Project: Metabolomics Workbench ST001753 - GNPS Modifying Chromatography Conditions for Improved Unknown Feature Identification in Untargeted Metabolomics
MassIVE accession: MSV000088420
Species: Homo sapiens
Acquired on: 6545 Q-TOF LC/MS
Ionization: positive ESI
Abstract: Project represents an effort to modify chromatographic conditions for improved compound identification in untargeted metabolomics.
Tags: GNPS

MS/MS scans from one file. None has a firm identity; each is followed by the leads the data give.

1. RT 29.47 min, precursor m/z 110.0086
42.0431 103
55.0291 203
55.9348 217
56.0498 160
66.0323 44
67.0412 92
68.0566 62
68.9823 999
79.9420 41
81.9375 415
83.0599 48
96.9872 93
Likely inorganic or metal-containing ion. Confidence 0.80.

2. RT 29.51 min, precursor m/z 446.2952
45.0343 563 C2H5O+
59.0496 780 C3H7O+
70.0655 84
87.0452 102
89.0598 999 C4H9O2+
101.0967 68 C6H13O+
103.0753 759 C5H11O2+ (*CCOCCOC)
117.0894 54
133.0849 366 C6H13O3+
147.1003 400 C7H15O3+ (*CCOCCOCCOC)
175.0971 59 C8H15O4+
177.1104 246 C8H17O4+
183.1480 54
221.1360 68
270.0760 55
384.2150 59
388.0527 55
432.5012 57
Likely nonaethylene glycol monomethyl ether, COCCOCCOCCOCCOCCOCCOCCOCCOCCO (C19H40O10, [M+NH4]+). Likely class: Organooxygen compounds. Confidence 0.71.
Ranked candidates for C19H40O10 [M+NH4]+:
- nonaethylene glycol monomethyl ether, COCCOCCOCCOCCOCCOCCOCCOCCOCCO: 0.71
- something else: 0.29

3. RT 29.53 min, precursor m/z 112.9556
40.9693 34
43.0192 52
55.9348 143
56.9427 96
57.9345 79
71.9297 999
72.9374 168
Likely inorganic or metal-containing ion. Confidence 0.80.

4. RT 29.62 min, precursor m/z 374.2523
60.0812 144 C3H10N+
69.0706 59 C5H9+
71.0493 58 C4H7O+
81.0704 91 C6H9+
83.0476 41
83.0858 79 C6H11+
85.0279 150 C4H5O2+
107.0832 71
113.0952 52 C7H13O+
135.1165 420 C10H15+
144.1009 56 C7H14NO2+
153.1270 165 C10H17O+
171.1378 172 C10H19O2+
213.0754 88
269.1458 37
297.1665 271
318.9515 44
374.2526 999 C19H36NO6+ (precursor)
C19H36NO6+; most likely C19H35NO6 as [M+H]+. No structure assigned. Likely class: Fatty Acyls. Confidence 0.88.

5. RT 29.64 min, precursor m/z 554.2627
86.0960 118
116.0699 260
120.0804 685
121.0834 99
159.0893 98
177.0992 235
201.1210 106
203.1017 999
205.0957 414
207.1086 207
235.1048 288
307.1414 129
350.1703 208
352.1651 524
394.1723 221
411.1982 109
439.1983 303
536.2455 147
By mass alone: 120.0804 C8H10N+, 116.0699 C5H10NO2+, 86.0960 C5H12N+. Often a marker: 120.0804 (phenylalanine immonium); isomers are possible. No confident formula. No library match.

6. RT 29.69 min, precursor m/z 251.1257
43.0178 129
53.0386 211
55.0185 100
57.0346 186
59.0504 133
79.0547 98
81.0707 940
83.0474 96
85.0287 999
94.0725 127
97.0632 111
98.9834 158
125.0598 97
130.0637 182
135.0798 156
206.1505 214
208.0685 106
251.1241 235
By mass alone: 85.0287 C4H5O2+, 81.0707 C6H9+, 79.0547 C6H7+, 57.0346 C3H5O+, 55.0185 C3H3O+, 53.0386 C4H5+, 43.0178 C2H3O+. No confident formula. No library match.

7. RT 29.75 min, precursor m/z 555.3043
60.0446 33 C2H6NO+
60.0547 24
70.0659 47 C4H8N+
72.0807 87 C4H10N+
86.0972 95 C5H12N+
104.0532 32
157.1085 49 C6H13N4O+
193.0826 29
294.1633 28
371.2060 61 C20H27N4O3+ (C7H12N4O2 lost)
397.7042 30
408.2357 69
433.2198 30
509.2950 24
510.2825 71 C26H36N7O4+ (CH3NO lost)
527.3065 675 C26H39N8O4+ (CO lost)
528.3095 135
555.3016 999 C27H39N8O5+ (precursor)
C27H39N8O5+; most likely C27H38N8O5 as [M+H]+. No structure assigned. Likely class: Carboxylic acids and derivatives. Confidence 0.90.
Ranked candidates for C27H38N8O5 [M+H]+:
- N=C(N)NCCCC1NC(=O)C(Cc2ccccc2)NC(=O)CNC(=O)C2CCCN2C(=O)C2CCCN2C1=O (in silico): 0.07
- N=C(N)NCCCC1NC(=O)C2CCCN2C(=O)C(Cc2ccccc2)NC(=O)CNC(=O)C2CCCN2C1=O (in silico): 0.05
- N=C(N)NCCCC1NC(=O)C2CCCN2C(=O)CNC(=O)C2CCCN2C(=O)C(Cc2ccccc2)NC1=O (in silico): 0.03
- something else: 0.85

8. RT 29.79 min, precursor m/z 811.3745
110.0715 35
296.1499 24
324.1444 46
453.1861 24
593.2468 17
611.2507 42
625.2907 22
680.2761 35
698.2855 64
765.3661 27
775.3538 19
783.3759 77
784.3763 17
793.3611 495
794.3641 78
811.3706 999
Mass differences fit H2O to 793.3611, CO to 783.3759. No confident formula. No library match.

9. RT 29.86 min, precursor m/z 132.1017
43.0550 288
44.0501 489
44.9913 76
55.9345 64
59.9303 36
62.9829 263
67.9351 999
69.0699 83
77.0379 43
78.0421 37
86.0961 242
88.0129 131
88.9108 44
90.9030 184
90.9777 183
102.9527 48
[M+H]+ of C6H13NO2; probably Leucine, CC(C)CC(N)C(=O)O or a near isomer. Much of the strong signal is not assigned to this ion.

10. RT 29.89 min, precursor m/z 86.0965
41.0391 426 C3H5+ (C2H7N lost)
42.0347 156 C2H4N+ (C3H8 lost)
43.0184 64
43.0550 670 C3H7+ (C2H5N lost)
44.0130 67
44.0504 999 C2H6N+ (C3H6 lost)
44.9916 92
53.9394 153
56.0498 265 C3H6N+ (C2H6 lost)
56.9351 290
57.0586 131
57.9435 241
68.9342 64
69.0044 36
86.0958 127 C5H12N+ (precursor)
C5H12N+; most likely C5H11N as [M+H]+. No structure assigned. Confidence 0.85.

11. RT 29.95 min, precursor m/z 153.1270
41.0380 106 C3H5+ (C7H12O lost)
43.0181 137 C2H3O+ (C8H14 lost)
53.0396 84 C4H5+ (C6H12O lost)
55.0545 118 C4H7+ (C6H10O lost)
57.0714 94
66.0459 101
67.0548 233 C5H7+ (C5H10O lost)
77.0383 111 C6H5+ (C4H12O lost)
79.0538 249 C6H7+ (C4H10O lost)
81.0701 128 C6H9+ (C4H8O lost)
82.9333 81
83.9291 376
91.0538 494 C7H7+ (C3H10O lost)
93.0696 684 C7H9+ (C3H8O lost)
95.0854 477 C7H11+ (C3H6O lost)
104.9566 78
107.0856 999 C8H11+ (C2H6O lost)
151.0517 84
C10H17O+; most likely C10H16O as [M+H]+. No structure assigned. Confidence 0.85.
Ranked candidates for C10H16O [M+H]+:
- Fenchone, CC12CCC(C1)C(C)(C)C2=O: 0.09
- 2-methyl-5-prop-1-en-2-ylbicyclo[3.1.0]hexan-2-ol, C=C(C)C12CCC(C)(O)C1C2: 0.08
- Myrtenol, CC1(C)C2CC=C(CO)C1C2: 0.05
- something else: 0.78

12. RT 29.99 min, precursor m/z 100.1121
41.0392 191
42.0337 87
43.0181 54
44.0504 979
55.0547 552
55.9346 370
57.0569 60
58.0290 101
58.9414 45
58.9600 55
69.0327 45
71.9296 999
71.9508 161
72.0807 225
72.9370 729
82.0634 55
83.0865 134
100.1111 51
C6H14N+; most likely C6H13N as [M+H]+. No structure assigned. Much of the strong signal is not assigned to this ion.

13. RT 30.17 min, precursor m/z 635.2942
110.0713 149 C5H8N3+
166.0595 235
175.1194 51 C6H15N4O2+
223.1541 89
234.1216 166
251.1489 999
252.1513 57
324.1432 54
368.1224 63
385.1482 138
437.2276 206
449.2097 52
509.2217 37
522.2088 124
617.2783 51 C31H37N8O6+ (H2O lost)
621.2814 46 C30H37N8O7+ (CH2 lost)
625.7870 49
635.2911 969 C31H39N8O7+ (precursor)
Ion formula probably C31H39N8O7+. Confidence 0.67.

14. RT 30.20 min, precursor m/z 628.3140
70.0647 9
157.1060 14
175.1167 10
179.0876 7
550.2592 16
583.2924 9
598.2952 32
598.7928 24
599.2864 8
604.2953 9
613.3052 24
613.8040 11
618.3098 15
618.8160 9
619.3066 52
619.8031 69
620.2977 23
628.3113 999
Mass differences fit CH3NO to 583.2924. By mass alone: 70.0647 C4H8N+. No confident formula. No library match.

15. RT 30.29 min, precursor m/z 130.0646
41.0392 35 C3H5+ (C6H3N lost)
55.9348 105
56.9426 443
57.0706 35
59.9310 18
60.9374 18
71.0490 54
71.9305 36
72.9362 47
77.0386 384 C6H5+ (C3H3N lost)
84.0440 28
86.0170 18
97.9379 27
102.0334 21 C7H4N+ (C2H4 lost)
102.0445 20
103.0540 414 C8H7+ (HCN lost)
128.0483 43
130.0646 999 C9H8N+ (precursor)
Ion formula C9H8N+; adduct and structure open. Confidence 1.00.

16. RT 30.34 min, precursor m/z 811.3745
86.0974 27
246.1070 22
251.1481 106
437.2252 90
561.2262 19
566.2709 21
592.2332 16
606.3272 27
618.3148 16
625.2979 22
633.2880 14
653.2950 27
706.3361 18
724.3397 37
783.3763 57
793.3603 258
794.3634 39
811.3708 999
Mass differences fit H2O to 793.3603, CO to 783.3763. By mass alone: 86.0974 C5H12N+. No confident formula. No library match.

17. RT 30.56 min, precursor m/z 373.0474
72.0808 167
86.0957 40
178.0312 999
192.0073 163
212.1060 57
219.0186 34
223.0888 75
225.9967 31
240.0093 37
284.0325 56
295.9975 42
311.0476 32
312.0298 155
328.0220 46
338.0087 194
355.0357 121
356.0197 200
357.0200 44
Mass differences fit NH3 to 356.0197, H2O to 355.0357, H2O + NH3 to 338.0087. By mass alone: 72.0808 C4H10N+. Tentative formulas, best first: C15H14N2NaO6S+ 0.27. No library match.

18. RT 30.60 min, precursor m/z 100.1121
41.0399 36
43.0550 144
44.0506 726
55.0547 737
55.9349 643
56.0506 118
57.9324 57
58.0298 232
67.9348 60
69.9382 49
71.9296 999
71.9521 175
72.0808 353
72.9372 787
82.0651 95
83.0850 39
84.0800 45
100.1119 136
C6H14N+; most likely C6H13N as [M+H]+. No structure assigned. Much of the strong signal is not assigned to this ion.

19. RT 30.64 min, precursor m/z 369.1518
57.0704 111 C4H9+
67.0547 157 C5H7+
83.0858 138 C6H11+
95.0865 223 C7H11+
107.0858 91 C8H11+
109.1013 184 C8H13+
130.0873 98
135.1164 106 C10H15+
147.1159 320 C11H15+
149.1292 136
161.1322 101 C12H17+
175.1482 177 C13H19+ (C3H7NaO8 lost)
189.1601 91
193.1183 999 C10H18NaO2+ (C6H8O6 lost)
199.0194 213 C6H8NaO6+ (C10H18O2 lost)
243.2108 126
351.1396 111 C16H24NaO7+ (H2O lost)
369.1507 647 C16H26NaO8+ (precursor)
Ion formula probably C16H26NaO8+. Confidence 0.85.

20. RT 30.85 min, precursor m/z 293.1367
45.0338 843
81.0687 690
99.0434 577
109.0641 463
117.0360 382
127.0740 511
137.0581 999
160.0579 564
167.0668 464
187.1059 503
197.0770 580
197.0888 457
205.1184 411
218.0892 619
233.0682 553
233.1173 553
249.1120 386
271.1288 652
By mass alone: 45.0338 C2H5O+. No confident formula. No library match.

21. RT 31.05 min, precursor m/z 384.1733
44.0500 56 C2H6N+
126.0258 40
138.0526 51
153.1273 31
156.1111 59
158.1147 101
200.0369 30
224.8359 31
226.1107 32
227.0544 38
253.0775 999 C15H13N2S+ (C6H13NO2 lost)
254.0791 47
279.0936 309 C17H15N2S+ (C4H11NO2 lost)
285.0359 45
295.1191 32
384.1710 518 C21H26N3O2S+ (precursor)
[M+H]+ of C21H25N3O2S; best candidate, uncertain: Quetiapine, OCCOCCN1CCN(C2=Nc3ccccc3Sc3ccccc32)CC1. This scan alone may not settle the call. Confidence 0.52.
Ranked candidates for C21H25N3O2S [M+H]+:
- Quetiapine, OCCOCCN1CCN(C2=Nc3ccccc3Sc3ccccc32)CC1: 0.52
- something else: 0.48

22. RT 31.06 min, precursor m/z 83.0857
41.0384 216 C3H5+ (C3H6 lost)
43.0423 228
53.0390 152 C4H5+ (C2H6 lost)
53.9392 999
54.9467 94
55.0171 45
55.0547 970 C4H7+ (C2H4 lost)
55.9357 49
57.0138 87
67.0540 42 C5H7+ (CH4 lost)
83.0857 122 C6H11+ (precursor)
Ion formula C6H11+; adduct and structure open. Confidence 0.94.

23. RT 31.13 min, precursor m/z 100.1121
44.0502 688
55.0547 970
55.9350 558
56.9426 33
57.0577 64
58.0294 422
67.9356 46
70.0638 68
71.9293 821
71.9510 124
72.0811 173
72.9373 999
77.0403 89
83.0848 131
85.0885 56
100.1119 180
C6H14N+; most likely C6H13N as [M+H]+. No structure assigned. Much of the strong signal is not assigned to this ion.

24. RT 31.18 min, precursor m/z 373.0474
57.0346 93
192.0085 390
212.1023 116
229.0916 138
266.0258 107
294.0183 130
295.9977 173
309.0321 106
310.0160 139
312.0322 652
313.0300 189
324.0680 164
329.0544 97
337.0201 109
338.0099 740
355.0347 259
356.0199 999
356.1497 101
Mass differences fit NH3 to 356.0199, H2O to 355.0347, H2O + NH3 to 338.0099, CH2O2 + H2O to 309.0321. By mass alone: 57.0346 C3H5O+. No confident formula. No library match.

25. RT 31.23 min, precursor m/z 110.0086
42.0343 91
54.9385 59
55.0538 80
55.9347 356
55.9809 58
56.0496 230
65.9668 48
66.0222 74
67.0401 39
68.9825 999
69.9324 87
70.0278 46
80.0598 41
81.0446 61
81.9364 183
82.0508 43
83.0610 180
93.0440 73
Likely inorganic or metal-containing ion. Confidence 0.80.
